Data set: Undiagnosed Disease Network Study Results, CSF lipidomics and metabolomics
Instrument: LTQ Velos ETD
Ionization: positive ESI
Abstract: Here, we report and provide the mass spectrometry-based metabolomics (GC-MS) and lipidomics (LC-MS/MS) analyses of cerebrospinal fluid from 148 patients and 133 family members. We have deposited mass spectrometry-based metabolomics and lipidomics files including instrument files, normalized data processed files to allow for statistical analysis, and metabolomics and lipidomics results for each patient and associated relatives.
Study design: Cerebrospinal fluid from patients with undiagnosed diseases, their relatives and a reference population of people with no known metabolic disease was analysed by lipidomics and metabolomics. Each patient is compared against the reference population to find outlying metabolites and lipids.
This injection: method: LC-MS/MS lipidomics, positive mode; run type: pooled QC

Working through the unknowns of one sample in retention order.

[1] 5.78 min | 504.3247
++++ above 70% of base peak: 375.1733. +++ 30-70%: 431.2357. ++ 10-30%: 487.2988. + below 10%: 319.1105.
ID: Ion formula probably C29H47NO4P+. (p = 0.59).
Fragment ions: 487.2988 = C29H44O4P+ (NH3 lost); 431.2357 = C25H36O4P+ (C4H11N lost); 375.1733 = C21H28O4P+ (C8H19N lost); 319.1105 = C17H20O4P+ (C12H27N lost)
Possible structures for C29H43O4P [M+NH4]+ (probability): CC(C)(C)c1cc2c(c(C(C)(C)C)c1)OP(=O)(O)Oc1c(cc(C(C)(C)C)cc1C(C)(C)C)C2 (47%); none of these (53%)

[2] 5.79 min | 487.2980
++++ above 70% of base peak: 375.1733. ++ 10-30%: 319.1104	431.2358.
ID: [M+H]+ of C29H43O4P; best candidate, uncertain: CC(C)(C)c1cc2c(c(C(C)(C)C)c1)OP(=O)(O)Oc1c(cc(C(C)(C)C)cc1C(C)(C)C)C2. Likely class: Organic phosphoric acids and derivatives. (p = 0.54).
Fragment ions: 431.2358 = C25H36O4P+ (C4H8 lost); 375.1733 = C21H28O4P+ (C8H16 lost); 319.1104 = C17H20O4P+ (C12H24 lost)
Possible structures for C29H43O4P [M+H]+ (probability): CC(C)(C)c1cc2c(c(C(C)(C)C)c1)OP(=O)(O)Oc1c(cc(C(C)(C)C)cc1C(C)(C)C)C2 (54%); CC(C)(C)c1ccc2c(C(C)(C)C)c1Cc1c(C(C)(C)C)ccc(c1C(C)(C)C)OP(=O)(O)O2 (4%); COP1(=O)Oc2c(cc(C(C)(C)C)cc2C(C)(C)C)-c2cc(C(C)(C)C)cc(C(C)(C)C)c2O1 (4%); CC(C)(C)c1cc2c(c(C(C)(C)C)c1)Cc1c(cc(C(C)(C)C)cc1C(C)(C)C)OP(=O)(O)O2 (4%); none of these (34%)

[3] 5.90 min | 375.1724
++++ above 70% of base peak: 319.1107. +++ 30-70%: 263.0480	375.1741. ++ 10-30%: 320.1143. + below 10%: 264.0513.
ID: Neutral losses: C4H8 to 319.1107. Candidate ion formulas, none certain: C21H28O4P+ 0.52. Top candidate: [M+H]+ of C21H27O4P. Under C21H28O4P+: fragment formulas: 319.1107 C17H20O4P+, 263.0480 C13H12O4P+.
